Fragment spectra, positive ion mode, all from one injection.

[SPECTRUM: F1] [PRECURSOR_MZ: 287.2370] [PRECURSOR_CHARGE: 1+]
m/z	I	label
287.2367	9999	C20H31O+ (precursor)
269.2263	1916	C20H29+ (loss of H2O)
145.1012	1003	C11H13+ (loss of C9H18O)
229.1943	1000	C17H25+ (loss of C3H6O)
177.1635	912	C13H21+ (loss of C7H10O)
82.9453	895
99.0806	830	C6H11O+ (loss of C14H20)
95.0859	728	C7H11+ (loss of C13H20O)
152.9471	585
227.1795	481	C17H23+ (loss of C3H8O)
ID: Composition C20H31O+; not identified further. Likely class: Steroids and steroid derivatives. Retention 382 s.
Ranked candidates for C20H32O2 [M+H-H2O]+: mestanolone, CC12CCC(=O)CC1CCC1C2CCC2(C)C1CCC2(C)O: 30%; not listed: 70%

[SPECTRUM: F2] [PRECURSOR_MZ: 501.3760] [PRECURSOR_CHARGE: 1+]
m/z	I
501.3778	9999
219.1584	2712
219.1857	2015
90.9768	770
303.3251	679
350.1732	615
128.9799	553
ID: Ion formula probably C26H54NaO7+. Another ion of the same compound would help confirm this. Retention 383 s.

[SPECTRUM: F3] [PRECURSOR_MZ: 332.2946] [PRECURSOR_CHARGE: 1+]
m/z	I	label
332.2937	9999	C22H38NO+ (precursor)
164.1069	7699	C10H14NO+ (loss of C12H24)
218.0660	4099
57.0704	3420	C4H9+
218.0388	2203
71.0860	1476	C5H11+
80.9483	1329
122.0600	1210	C7H8NO+
146.0961	1166	C10H12N+ (loss of C12H26O)
303.3139	855
ID: Ion C22H38NO+, likely [M+H]+ of C22H37NO; structure open. Retention 384 s.
Ranked candidates for C22H37NO [M+H]+: N-dodecyl-4-propan-2-ylbenzamide, CCCCCCCCCCCCNC(=O)c1ccc(C(C)C)cc1: 8%; CCCCCCCCCCCCNC(=O)c1ccc(CCC)cc1 (in silico): 5%; not listed: 87%

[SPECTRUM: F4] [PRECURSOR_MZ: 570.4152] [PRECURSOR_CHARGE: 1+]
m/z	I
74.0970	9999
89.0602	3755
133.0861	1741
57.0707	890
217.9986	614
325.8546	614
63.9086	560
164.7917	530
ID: Small ions: 133.0861 C6H13O3+, 89.0602 C4H9O2+, 74.0970 C4H12N+. Retention 384 s.

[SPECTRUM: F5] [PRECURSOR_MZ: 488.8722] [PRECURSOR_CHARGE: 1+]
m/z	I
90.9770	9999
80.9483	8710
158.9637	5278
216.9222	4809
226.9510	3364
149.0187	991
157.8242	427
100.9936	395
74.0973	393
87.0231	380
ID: Reads as inorganic or metal-containing ion. Retention 398 s.

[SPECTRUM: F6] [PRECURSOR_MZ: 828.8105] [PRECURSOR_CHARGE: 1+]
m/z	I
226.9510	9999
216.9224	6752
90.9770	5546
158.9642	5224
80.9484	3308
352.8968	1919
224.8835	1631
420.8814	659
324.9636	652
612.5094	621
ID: Reads as salt cluster ion (C11H11O22ClNa13+). Retention 405 s.

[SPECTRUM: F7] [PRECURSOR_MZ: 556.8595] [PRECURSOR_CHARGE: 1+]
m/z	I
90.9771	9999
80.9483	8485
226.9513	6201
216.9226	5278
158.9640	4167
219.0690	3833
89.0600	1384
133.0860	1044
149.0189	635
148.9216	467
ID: Reads as inorganic or metal-containing ion. Retention 422 s.

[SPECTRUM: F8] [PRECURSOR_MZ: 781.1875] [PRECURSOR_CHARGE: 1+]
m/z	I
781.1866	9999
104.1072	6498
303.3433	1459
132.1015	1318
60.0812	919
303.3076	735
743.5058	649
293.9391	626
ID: Small ions: 132.1015 C6H14NO2+, 104.1072 C5H14NO+, 60.0812 C3H10N+. Retention 432 s.

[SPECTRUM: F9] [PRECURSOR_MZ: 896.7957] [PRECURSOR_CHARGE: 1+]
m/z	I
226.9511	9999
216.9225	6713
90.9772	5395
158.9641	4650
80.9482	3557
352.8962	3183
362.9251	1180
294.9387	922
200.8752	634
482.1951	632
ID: Reads as salt cluster ion (C12H12O24ClNa14+). Retention 434 s.

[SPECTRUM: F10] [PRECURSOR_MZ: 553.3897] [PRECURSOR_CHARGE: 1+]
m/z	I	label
313.1801	9999	C15H30NaO3S+
553.3937	1985	C30H58NaO5S+ (precursor)
313.1395	640
263.1979	467	C15H28NaO2+
303.3404	448
372.1029	354
471.9308	350
76.9475	290
ID: [M+Na]+ of C30H58O5S; probably CCCCCCCCCCCCOC(=O)CCSCCC(=O)OCCCCCCC(O)CCCCC or a near isomer. Likely class: Carboxylic acids and derivatives. Another ion of the same compound would help confirm this. Retention 449 s.

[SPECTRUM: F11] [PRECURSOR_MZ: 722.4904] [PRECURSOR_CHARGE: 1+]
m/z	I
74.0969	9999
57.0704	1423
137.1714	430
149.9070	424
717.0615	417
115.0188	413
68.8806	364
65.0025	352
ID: Small ions: 74.0969 C4H12N+, 57.0704 C4H9+. Retention 450 s.

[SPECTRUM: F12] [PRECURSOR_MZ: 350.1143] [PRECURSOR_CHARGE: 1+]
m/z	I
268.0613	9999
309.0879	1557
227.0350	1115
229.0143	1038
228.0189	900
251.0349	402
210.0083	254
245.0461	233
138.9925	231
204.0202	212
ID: Formula candidates: C17H21NO5P+, score 0.33. Retention 483 s.

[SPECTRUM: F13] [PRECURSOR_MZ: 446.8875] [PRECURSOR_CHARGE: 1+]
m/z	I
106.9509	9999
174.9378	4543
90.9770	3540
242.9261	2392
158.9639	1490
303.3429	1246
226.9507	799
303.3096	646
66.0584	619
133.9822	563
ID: Reads as inorganic or metal-containing ion. Retention 485 s.

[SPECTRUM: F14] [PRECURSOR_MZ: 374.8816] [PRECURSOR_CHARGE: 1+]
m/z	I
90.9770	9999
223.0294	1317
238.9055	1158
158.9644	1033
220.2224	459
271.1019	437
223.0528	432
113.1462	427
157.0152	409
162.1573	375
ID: Reads as inorganic or metal-containing ion. Retention 486 s.

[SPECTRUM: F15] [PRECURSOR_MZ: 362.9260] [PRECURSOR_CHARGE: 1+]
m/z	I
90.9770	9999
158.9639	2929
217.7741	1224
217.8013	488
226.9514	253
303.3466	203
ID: Reads as salt cluster ion (C5H5O10Na6+). Retention 487 s.

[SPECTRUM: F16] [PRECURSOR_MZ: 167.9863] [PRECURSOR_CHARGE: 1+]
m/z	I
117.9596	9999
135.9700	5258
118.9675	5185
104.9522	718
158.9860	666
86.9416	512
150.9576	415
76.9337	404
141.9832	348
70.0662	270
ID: Reads as inorganic or metal-containing ion. Retention 488 s.

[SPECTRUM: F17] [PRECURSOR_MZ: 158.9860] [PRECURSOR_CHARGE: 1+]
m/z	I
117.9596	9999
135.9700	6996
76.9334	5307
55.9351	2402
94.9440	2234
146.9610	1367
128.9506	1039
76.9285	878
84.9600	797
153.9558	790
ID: Reads as inorganic or metal-containing ion. Retention 490 s.

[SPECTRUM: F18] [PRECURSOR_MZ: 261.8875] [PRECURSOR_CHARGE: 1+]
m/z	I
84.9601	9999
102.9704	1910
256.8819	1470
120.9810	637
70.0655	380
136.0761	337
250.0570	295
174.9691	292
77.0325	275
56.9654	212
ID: Reads as inorganic or metal-containing ion. Retention 492 s.

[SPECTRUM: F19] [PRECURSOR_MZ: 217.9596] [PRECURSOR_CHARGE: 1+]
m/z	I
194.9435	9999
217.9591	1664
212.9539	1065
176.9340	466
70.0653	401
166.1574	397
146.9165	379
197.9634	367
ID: Reads as inorganic or metal-containing ion. Retention 530 s.

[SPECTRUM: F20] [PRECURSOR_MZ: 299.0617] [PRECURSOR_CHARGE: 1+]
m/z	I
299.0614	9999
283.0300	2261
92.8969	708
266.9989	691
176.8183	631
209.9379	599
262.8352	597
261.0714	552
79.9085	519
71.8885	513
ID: Reads as inorganic or metal-containing ion. Retention 537 s.

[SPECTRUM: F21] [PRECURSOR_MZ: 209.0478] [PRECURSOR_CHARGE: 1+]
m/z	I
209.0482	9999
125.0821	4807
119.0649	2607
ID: Reads as inorganic or metal-containing ion. A better scan would help confirm this. Retention 582 s.

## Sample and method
Species: Escherichia coli
Mass spectrometer: Q Exactive HF
Preparation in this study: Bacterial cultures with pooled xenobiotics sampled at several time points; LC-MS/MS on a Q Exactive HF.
Sample: method: Q Exactive HF; time: time point 3
Study: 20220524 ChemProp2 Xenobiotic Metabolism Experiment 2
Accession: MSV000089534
